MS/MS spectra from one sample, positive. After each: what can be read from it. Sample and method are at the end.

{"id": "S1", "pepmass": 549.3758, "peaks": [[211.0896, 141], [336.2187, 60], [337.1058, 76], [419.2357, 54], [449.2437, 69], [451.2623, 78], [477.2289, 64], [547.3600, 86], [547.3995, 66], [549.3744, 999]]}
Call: Composition C30H54NaO7+; not identified further. Another ion of the same compound would help confirm this. Retention time: 7.8 min.

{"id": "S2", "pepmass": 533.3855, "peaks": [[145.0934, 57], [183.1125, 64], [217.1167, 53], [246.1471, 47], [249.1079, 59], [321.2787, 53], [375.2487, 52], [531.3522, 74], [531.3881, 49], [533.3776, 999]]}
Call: Tentative composition C30H54NaO6+. Another ion of the same compound would help confirm this. Retention time: 8.5 min.

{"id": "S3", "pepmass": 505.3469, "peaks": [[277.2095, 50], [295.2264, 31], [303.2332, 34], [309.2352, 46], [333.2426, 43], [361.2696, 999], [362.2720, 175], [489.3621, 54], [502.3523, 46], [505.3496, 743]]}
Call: Tentative composition C30H49O6+. This spectrum alone may not be enough to confirm it. Some main peaks are unassigned, so the spectrum may be mixed. Retention time: 8.0 min.

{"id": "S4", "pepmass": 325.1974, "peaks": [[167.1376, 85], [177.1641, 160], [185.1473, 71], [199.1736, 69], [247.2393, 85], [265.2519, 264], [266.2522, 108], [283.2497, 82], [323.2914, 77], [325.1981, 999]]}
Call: No annotation. Retention time: 7.8 min.

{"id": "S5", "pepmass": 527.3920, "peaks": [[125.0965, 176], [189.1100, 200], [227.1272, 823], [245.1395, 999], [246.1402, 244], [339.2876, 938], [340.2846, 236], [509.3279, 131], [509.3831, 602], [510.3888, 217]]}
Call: Tentative composition C30H55O7+. Retention time: 7.8 min.
Peak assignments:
  m/z 509.3831 C30H53O6+ loss of H2O
  m/z 339.2876 C21H39O3+
  m/z 245.1395 C12H21O5+
  m/z 227.1272 C12H19O4+
  m/z 125.0965 C8H13O+

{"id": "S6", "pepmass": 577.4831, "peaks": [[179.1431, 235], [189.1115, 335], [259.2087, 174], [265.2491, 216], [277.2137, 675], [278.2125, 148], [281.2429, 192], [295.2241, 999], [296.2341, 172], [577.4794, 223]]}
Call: Tentative composition C36H65O5+. (p = 0.62). Retention time: 8.4 min.
Peak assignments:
  m/z 577.4794 C36H65O5+ (precursor)
  m/z 295.2241 C18H31O3+
  m/z 277.2137 C18H29O2+
  m/z 259.2087 C18H27O+
  m/z 189.1115 C9H17O4+
  m/z 179.1431 C12H19O+

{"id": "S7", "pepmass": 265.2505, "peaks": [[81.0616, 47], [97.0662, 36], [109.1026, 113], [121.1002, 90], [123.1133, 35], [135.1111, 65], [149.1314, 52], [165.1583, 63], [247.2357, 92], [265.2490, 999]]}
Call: No annotation. Retention time: 8.0 min.

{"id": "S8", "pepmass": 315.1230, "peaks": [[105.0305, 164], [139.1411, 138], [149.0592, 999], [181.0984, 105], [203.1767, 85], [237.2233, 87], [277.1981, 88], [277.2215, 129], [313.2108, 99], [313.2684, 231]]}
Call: Tentatively Diethylene glycol dibenzoate, O=C(OCCOCCOC(=O)c1ccccc1)c1ccccc1 or a related isomer (C18H18O5, [M+H]+). (p = 0.62). Retention time: 7.8 min.
Chance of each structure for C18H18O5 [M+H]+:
  Diethylene glycol dibenzoate, O=C(OCCOCCOC(=O)c1ccccc1)c1ccccc1 (43%)
  something else (57%)
Peak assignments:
  m/z 149.0592 C9H9O2+

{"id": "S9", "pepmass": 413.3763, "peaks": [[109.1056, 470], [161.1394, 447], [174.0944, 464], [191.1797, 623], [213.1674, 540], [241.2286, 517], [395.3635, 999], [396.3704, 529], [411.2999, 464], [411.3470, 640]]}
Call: Tentative composition C29H49O+. This scan alone may not settle the call. Some main peaks are unassigned, so the spectrum may be mixed. Retention time: 7.9 min.

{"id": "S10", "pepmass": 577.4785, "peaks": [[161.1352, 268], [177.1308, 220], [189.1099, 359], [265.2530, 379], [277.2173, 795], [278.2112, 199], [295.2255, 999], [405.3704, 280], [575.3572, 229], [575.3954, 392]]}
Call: Composition C36H65O5+; not identified further. This scan alone may not settle the call. (p = 0.96). Retention time: 8.4 min.
Peak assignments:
  m/z 405.3704 C27H49O2+
  m/z 295.2255 C18H31O3+
  m/z 277.2173 C18H29O2+
  m/z 265.2530 C18H33O+

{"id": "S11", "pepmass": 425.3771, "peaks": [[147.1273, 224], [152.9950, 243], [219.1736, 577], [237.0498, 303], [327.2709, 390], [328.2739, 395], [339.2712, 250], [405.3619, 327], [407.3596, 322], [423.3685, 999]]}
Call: Composition C30H49O+; not identified further. This scan alone may not settle the call. Some main peaks are unassigned, so the spectrum may be mixed. Retention time: 8.4 min.

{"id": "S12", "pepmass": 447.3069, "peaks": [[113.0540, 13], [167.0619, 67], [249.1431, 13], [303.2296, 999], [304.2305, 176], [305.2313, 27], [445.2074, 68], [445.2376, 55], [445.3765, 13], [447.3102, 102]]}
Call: Tentative composition C25H44NaO5+. (p = 0.64). Retention time: 7.8 min.

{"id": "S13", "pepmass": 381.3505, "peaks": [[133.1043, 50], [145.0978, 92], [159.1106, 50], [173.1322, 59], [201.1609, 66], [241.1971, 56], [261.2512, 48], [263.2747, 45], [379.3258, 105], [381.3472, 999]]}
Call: Tentative composition C28H45+. This scan alone may not settle the call. Retention time: 8.2 min.

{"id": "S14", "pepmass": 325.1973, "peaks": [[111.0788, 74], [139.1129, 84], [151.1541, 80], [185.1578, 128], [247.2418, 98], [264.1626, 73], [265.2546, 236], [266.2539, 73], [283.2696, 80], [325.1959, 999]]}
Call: No confident match or formula. Retention time: 7.9 min.

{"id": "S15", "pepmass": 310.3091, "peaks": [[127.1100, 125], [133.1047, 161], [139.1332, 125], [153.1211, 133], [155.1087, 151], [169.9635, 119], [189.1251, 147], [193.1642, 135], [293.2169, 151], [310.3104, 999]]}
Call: Tentative composition C20H40NO+. This scan alone may not settle the call. Some main peaks are unassigned, so the spectrum may be mixed. Retention time: 8.0 min.

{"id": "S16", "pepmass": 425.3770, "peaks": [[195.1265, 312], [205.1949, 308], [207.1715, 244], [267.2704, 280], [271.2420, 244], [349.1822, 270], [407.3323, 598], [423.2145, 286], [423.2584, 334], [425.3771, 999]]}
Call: Composition C30H49O+; not identified further. This scan alone may not settle the call. Some main peaks are unassigned, so the spectrum may be mixed. Retention time: 8.2 min.

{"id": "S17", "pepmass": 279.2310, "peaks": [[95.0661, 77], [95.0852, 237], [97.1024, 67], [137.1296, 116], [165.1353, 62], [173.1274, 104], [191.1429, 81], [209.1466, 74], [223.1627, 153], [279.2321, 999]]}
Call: Tentative composition C18H31O2+. Retention time: 7.5 min.

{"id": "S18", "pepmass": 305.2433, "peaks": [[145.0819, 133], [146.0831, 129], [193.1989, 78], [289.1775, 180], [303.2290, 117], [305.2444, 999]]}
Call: Composition C18H34NaO2+; not identified further. Another ion of the same compound would help confirm this. Retention time: 7.7 min.

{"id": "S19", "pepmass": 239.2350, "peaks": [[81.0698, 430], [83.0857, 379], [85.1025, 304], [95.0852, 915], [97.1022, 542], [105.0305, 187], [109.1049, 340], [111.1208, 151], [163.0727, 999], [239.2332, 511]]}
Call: Small ions: 83.0857 C6H11+. Retention time: 7.6 min.

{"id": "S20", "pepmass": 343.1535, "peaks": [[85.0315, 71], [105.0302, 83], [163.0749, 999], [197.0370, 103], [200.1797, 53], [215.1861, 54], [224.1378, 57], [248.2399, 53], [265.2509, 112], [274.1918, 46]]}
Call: Likely Di(propylene glycol) dibenzoate, CC(COCC(C)OC(=O)c1ccccc1)OC(=O)c1ccccc1 (C20H22O5, [M+H]+). (p = 0.83). Retention time: 8.3 min.
Chance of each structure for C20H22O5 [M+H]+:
  Di(propylene glycol) dibenzoate, CC(COCC(C)OC(=O)c1ccccc1)OC(=O)c1ccccc1 (83%)
  2-(2-benzoyloxypropoxy)propyl benzoate, CC(COC(=O)c1ccccc1)OCC(C)OC(=O)c1ccccc1 (5%)
  something else (12%)
Peak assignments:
  m/z 163.0749 C10H11O2+

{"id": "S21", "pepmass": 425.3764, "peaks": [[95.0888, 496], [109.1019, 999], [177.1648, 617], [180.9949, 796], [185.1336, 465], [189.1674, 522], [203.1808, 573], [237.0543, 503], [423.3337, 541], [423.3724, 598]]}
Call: Tentative composition C30H49O+. This scan alone may not settle the call. Some main peaks are unassigned, so the spectrum may be mixed. Retention time: 8.3 min.

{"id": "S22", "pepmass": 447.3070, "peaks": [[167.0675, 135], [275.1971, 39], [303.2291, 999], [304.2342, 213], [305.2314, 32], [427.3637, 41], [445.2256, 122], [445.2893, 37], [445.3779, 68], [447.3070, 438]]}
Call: Tentative composition C25H44NaO5+. (p = 0.64). Retention time: 7.8 min.
Peak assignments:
  m/z 447.3070 C25H44NaO5+ (precursor)
  m/z 167.0675 C7H12NaO3+

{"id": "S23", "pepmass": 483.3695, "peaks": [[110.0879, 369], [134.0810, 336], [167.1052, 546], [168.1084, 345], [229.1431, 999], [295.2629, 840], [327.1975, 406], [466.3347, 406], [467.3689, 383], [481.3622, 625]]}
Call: Small ions: 134.0810 C5H12NO3+. Retention time: 8.1 min.

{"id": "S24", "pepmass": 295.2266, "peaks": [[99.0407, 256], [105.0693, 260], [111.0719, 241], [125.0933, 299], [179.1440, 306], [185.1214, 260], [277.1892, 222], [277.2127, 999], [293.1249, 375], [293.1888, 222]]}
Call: C18H31O3+; most likely C18H30O3 as [M+H]+. No structure assigned. Retention time: 8.1 min.

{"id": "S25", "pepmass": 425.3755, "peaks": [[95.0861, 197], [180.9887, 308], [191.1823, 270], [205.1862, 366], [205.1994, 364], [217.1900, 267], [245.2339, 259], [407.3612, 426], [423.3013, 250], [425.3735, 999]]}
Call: Tentative composition C30H49O+. This scan alone may not settle the call. Some main peaks are unassigned, so the spectrum may be mixed. Retention time: 8.2 min.

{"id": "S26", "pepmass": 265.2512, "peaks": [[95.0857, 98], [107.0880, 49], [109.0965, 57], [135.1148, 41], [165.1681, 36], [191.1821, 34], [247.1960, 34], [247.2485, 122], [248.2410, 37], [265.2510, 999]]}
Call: Tentative composition C18H33O+. Retention time: 7.7 min.

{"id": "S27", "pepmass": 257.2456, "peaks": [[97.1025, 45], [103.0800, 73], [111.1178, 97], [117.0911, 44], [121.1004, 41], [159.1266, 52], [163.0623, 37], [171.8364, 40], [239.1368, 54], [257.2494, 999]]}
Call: Composition C16H33O2+; not identified further. This scan alone may not settle the call. Retention time: 7.7 min.

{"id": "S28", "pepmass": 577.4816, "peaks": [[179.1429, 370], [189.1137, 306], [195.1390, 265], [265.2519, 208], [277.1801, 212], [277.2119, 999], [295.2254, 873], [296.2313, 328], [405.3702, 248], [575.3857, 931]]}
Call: Tentative composition C36H65O5+. (p = 0.67). Retention time: 8.4 min.
Peak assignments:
  m/z 405.3702 C27H49O2+
  m/z 295.2254 C18H31O3+
  m/z 277.1801 C17H25O3+
  m/z 265.2519 C18H33O+
  m/z 195.1390 C12H19O2+
  m/z 189.1137 C9H17O4+
  m/z 179.1429 C12H19O+

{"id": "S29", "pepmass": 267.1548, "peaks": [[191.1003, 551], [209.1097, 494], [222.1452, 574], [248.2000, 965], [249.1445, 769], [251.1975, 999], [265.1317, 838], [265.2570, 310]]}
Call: Tentative composition C13H24NaO4+. This scan alone may not settle the call. Retention time: 8.1 min.

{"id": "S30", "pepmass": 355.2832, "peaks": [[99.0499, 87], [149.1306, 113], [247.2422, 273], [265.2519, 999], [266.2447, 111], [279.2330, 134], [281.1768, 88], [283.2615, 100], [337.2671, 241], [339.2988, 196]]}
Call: Tentative composition C21H39O4+. (p = 0.80). Retention time: 7.7 min.
Peak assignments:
  m/z 283.2615 C18H35O2+ loss of C3H4O2
  m/z 279.2330 C18H31O2+ loss of C3H8O2
  m/z 265.2519 C18H33O+ loss of C3H6O3
  m/z 247.2422 C18H31+

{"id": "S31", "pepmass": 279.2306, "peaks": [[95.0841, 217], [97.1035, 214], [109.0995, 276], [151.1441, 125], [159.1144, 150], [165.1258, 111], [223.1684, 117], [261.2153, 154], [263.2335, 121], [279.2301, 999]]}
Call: Composition C18H31O2+; not identified further. Retention time: 7.6 min.

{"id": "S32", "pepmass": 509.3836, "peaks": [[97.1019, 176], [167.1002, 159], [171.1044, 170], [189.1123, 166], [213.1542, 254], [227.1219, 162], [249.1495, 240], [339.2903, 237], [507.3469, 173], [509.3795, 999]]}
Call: Tentative composition C30H53O6+. This scan alone may not settle the call. Retention time: 7.8 min.

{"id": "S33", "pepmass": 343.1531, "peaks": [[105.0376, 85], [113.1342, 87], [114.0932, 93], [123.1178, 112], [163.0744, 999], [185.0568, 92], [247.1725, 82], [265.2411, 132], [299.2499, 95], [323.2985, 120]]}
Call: Likely Di(propylene glycol) dibenzoate, CC(COCC(C)OC(=O)c1ccccc1)OC(=O)c1ccccc1 (C20H22O5, [M+H]+). (p = 0.83). Retention time: 8.2 min.
Chance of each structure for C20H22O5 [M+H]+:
  Di(propylene glycol) dibenzoate, CC(COCC(C)OC(=O)c1ccccc1)OC(=O)c1ccccc1 (83%)
  2-(2-benzoyloxypropoxy)propyl benzoate, CC(COC(=O)c1ccccc1)OCC(C)OC(=O)c1ccccc1 (4%)
  something else (13%)
Peak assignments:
  m/z 163.0744 C10H11O2+
  m/z 123.1178 C9H15+
  m/z 113.1342 C8H17+

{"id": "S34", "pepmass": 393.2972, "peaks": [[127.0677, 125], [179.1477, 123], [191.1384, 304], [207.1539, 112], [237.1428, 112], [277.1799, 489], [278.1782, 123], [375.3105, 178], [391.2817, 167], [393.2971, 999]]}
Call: Tentative composition C24H41O4+. This scan alone may not settle the call. Retention time: 7.9 min.

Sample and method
Source: Homo sapiens
MS platform: maXis
Sample metadata: treatment: decomposition of donor body outdoors; clinical group: deceased; extract: 80% methanol; material: skin swab; method: reverse phase C18, positive ESI, maXis II
Title: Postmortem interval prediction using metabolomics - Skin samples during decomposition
